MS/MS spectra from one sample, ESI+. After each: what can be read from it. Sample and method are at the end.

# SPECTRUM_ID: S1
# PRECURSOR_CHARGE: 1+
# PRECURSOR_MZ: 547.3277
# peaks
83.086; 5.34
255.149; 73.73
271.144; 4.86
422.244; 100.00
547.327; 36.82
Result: Ion C32H43N4O4+, likely [M+H]+ of C32H42N4O4; structure open. Likely class: Tetrapyrroles and derivatives. RT = 250 s.
Fragment ions: 547.327 = C32H43N4O4+ (precursor); 422.244 = C25H32N3O3+ loss of C7H11NO; 271.144 = C16H19N2O2+; 255.149 = C16H19N2O+; 83.086 = C6H11+

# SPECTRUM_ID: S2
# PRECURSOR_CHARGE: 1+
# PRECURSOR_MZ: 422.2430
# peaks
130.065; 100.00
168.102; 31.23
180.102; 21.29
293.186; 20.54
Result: Ion C25H32N3O3+, likely [M+H]+ of C25H31N3O3; structure open. RT = 251 s.
Fragment ions: 293.186 = C16H25N2O3+ loss of C9H7N; 180.102 = C10H14NO2+; 168.102 = C9H14NO2+; 130.065 = C9H8N+

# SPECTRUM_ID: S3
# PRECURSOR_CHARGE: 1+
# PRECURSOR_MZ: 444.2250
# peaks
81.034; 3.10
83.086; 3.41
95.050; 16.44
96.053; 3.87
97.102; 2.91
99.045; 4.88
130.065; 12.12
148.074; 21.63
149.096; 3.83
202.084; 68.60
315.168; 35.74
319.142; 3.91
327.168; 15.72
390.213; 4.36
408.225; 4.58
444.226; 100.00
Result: Best ion formula, uncertain: C25H31N3NaO3+. RT = 252 s.
Fragment ions: 444.226 = C25H31N3NaO3+ (precursor); 327.168 = C17H24N2NaO3+ loss of C8H7N; 319.142 = C18H20N2NaO2+ loss of C7H11NO; 315.168 = C16H24N2NaO3+ loss of C9H7N; 202.084 = C10H13NNaO2+; 149.096 = C10H13O+; 148.074 = C7H11NNaO+; 130.065 = C9H8N+; 99.045 = C5H7O2+; 97.102 = C7H13+; 95.050 = C6H7O+; 83.086 = C6H11+; 81.034 = C5H5O+

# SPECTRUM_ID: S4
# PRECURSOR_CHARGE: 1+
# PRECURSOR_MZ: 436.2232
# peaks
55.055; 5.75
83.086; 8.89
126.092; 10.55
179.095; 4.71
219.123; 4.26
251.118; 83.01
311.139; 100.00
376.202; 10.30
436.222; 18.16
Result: Best ion formula, uncertain: C25H30N3O4+. RT = 254 s.
Fragment ions: 436.222 = C25H30N3O4+ (precursor); 376.202 = C23H26N3O2+ loss of C2H4O2; 311.139 = C18H19N2O3+ loss of C7H11NO; 251.118 = C16H15N2O+ loss of C9H15NO3; 126.092 = C7H12NO+; 83.086 = C6H11+; 55.055 = C4H7+

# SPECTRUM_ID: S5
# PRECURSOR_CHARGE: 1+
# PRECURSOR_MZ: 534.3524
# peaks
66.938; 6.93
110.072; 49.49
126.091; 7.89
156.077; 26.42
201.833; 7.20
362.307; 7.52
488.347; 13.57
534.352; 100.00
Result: Precursor loses CH2O2 to 488.347. Fragments with one fitting formula: 156.077 C6H10N3O2+, 110.072 C5H8N3+. RT = 258 s

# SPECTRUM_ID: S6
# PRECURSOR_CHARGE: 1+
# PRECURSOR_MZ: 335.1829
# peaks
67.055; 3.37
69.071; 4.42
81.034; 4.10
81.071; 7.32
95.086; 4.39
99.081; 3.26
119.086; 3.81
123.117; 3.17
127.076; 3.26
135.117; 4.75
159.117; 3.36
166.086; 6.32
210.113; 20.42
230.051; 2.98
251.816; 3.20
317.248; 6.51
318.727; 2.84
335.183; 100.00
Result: Best ion formula, uncertain: C17H28NaO5+. This spectrum alone may not be enough to confirm it. RT = 259 s.
Chance of each structure for C17H28O5 [M+Na]+: Arteether, CCOC1OC2OC3(C)CCC4C(C)CCC(C1C)C24OO3 0.06; C=CCC1(C)C2OC(C)(C)OC2OC1(C)C1COC(C)(C)O1 0.04; not listed 0.90
Fragment ions: 335.183 = C17H28NaO5+ (precursor); 159.117 = C12H15+ loss of C5H13NaO5; 135.117 = C10H15+; 127.076 = C7H11O2+; 123.117 = C9H15+; 119.086 = C9H11+; 99.081 = C6H11O+; 95.086 = C7H11+; 81.071 = C6H9+; 81.034 = C5H5O+; 69.071 = C5H9+; 67.055 = C5H7+

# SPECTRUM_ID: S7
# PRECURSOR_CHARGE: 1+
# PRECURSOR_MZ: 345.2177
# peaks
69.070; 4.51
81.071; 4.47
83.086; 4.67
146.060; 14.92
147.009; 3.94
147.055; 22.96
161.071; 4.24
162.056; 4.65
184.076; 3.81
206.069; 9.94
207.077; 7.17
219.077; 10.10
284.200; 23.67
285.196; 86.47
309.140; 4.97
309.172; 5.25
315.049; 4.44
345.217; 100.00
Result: Ion C20H29N2O3+, likely [M+H]+ of C20H28N2O3; structure open. RT = 262 s.
Fragment ions: 345.217 = C20H29N2O3+ (precursor); 285.196 = C18H25N2O+ loss of C2H4O2; 219.077 = C11H11N2O3+ loss of C9H18; 207.077 = C10H11N2O3+ loss of C10H18; 206.069 = C10H10N2O3+•; 184.076 = C12H10NO+ loss of C8H19NO2; 162.056 = C9H8NO2+ loss of C11H21NO; 161.071 = C9H9N2O+ loss of C11H20O2; 147.055 = C8H7N2O+ loss of C12H22O2; 146.060 = C9H8NO+ loss of C11H21NO2; 83.086 = C6H11+; 81.071 = C6H9+; 69.070 = C5H9+

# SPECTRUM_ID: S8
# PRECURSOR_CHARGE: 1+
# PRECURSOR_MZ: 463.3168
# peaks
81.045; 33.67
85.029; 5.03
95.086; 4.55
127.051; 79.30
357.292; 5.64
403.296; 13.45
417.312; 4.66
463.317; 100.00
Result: Best ion formula, uncertain: C29H44NaO3+. Another ion of the same compound would help confirm this. RT = 269 s

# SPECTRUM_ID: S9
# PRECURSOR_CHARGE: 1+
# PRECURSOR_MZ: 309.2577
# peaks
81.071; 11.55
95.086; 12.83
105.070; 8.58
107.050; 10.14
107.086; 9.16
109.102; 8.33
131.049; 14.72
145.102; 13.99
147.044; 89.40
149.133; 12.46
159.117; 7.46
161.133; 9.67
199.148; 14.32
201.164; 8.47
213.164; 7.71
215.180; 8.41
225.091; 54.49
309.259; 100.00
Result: Best ion formula, uncertain: C23H33+. This scan alone may not settle the call. RT = 269 s

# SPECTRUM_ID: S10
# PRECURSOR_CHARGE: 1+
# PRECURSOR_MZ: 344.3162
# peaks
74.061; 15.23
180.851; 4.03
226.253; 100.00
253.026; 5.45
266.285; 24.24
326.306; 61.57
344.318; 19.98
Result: A weak lead: Cer 20:0;O2, C20H41NO3, [M+H]+. RT = 272 s.
Fragment ions: 344.318 = C20H42NO3+ (precursor); 326.306 = C20H40NO2+ loss of H2O; 266.285 = C18H36N+ loss of C2H6O3; 226.253 = C15H32N+ loss of C5H10O3; 74.061 = C3H8NO+

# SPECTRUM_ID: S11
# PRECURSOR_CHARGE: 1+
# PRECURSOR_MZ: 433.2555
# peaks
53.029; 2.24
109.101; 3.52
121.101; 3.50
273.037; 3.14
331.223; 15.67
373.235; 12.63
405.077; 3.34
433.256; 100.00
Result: Ion formula C23H38NaO6+; adduct and structure open. This scan alone may not settle the call. RT = 274 s

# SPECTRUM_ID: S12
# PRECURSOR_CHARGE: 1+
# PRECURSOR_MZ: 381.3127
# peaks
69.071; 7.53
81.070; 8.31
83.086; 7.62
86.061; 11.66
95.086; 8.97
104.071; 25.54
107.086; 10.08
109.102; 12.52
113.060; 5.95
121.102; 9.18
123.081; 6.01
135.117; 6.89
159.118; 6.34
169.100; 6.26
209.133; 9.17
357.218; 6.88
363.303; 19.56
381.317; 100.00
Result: Tentative formulas, best first: C22H41N2O3+ (80% of fragment height). Top candidate: [M+H]+ of C22H40N2O3. Under C22H41N2O3+: assigned ions: 363.303 C22H39N2O2+, 209.133 C16H17+, 159.118 C12H15+, 135.117 C10H15+, 123.081 C8H11O+, 121.102 C9H13+, 113.060 C6H9O2+, 109.102 C8H13+, 107.086 C8H11+, 104.071 C4H10NO2+, 95.086 C7H11+, 86.061 C4H8NO+, 83.086 C6H11+, 81.070 C6H9+, 69.071 C5H9+. Precursor loses H2O to 363.303. RT = 276 s

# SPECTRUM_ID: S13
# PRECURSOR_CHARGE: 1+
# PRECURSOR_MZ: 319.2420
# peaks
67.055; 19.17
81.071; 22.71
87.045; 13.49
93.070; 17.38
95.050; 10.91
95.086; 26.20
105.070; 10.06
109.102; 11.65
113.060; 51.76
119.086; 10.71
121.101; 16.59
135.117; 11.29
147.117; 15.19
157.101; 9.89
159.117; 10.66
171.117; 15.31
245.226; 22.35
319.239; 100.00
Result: Fragments with one fitting formula: 171.117 C13H15+, 159.117 C12H15+, 157.101 C12H13+, 147.117 C11H15+, 135.117 C10H15+, 121.101 C9H13+, 119.086 C9H11+, 113.060 C6H9O2+, 109.102 C8H13+, 105.070 C8H9+, 95.086 C7H11+, 95.050 C6H7O+, 93.070 C7H9+, 87.045 C4H7O2+, 81.071 C6H9+, 67.055 C5H7+. RT = 278 s

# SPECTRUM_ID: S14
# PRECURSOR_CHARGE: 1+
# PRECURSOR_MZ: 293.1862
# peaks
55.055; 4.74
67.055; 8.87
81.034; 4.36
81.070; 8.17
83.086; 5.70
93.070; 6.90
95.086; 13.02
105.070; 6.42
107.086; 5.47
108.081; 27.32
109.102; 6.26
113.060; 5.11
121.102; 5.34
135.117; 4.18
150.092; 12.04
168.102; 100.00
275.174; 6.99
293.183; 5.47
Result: Best ion formula, uncertain: C16H25N2O3+. This scan alone may not settle the call. RT = 281 s.
Fragment ions: 168.102 = C9H14NO2+ loss of C7H11NO; 150.092 = C9H12NO+ loss of C7H13NO2; 135.117 = C10H15+ loss of C6H10N2O3; 121.102 = C9H13+ loss of C7H12N2O3; 113.060 = C6H9O2+ loss of C10H16N2O; 109.102 = C8H13+ loss of C8H12N2O3; 108.081 = C7H10N+ loss of C9H15NO3; 107.086 = C8H11+ loss of C8H14N2O3; 105.070 = C8H9+ loss of C8H16N2O3; 95.086 = C7H11+ loss of C9H14N2O3; 93.070 = C7H9+; 83.086 = C6H11+; 81.070 = C6H9+; 81.034 = C5H5O+; 67.055 = C5H7+; 55.055 = C4H7+

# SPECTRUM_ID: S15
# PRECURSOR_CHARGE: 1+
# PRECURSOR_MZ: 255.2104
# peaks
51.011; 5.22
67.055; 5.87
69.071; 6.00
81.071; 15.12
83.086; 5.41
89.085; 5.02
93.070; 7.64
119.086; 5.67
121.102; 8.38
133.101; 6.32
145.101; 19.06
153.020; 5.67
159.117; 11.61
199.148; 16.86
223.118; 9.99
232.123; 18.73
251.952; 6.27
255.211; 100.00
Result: Best ion formula, uncertain: C19H27+. This scan alone may not settle the call. RT = 282 s.
Fragment ions: 255.211 = C19H27+ (precursor); 199.148 = C15H19+ loss of C4H8; 159.117 = C12H15+ loss of C7H12; 145.101 = C11H13+ loss of C8H14; 133.101 = C10H13+ loss of C9H14; 121.102 = C9H13+ loss of C10H14; 119.086 = C9H11+ loss of C10H16; 93.070 = C7H9+ loss of C12H18; 83.086 = C6H11+ loss of C13H16; 81.071 = C6H9+ loss of C13H18; 69.071 = C5H9+ loss of C14H18; 67.055 = C5H7+ loss of C14H20

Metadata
Source: Homo sapiens
Instrument: Q Exactive
Method: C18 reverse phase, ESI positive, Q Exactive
Clinical group: rheumatoid arthritis
Time: visit T1
Extract: methanol-water (1:1)
Treatment: anti-inflammatory diet
Material: feces
Dataset: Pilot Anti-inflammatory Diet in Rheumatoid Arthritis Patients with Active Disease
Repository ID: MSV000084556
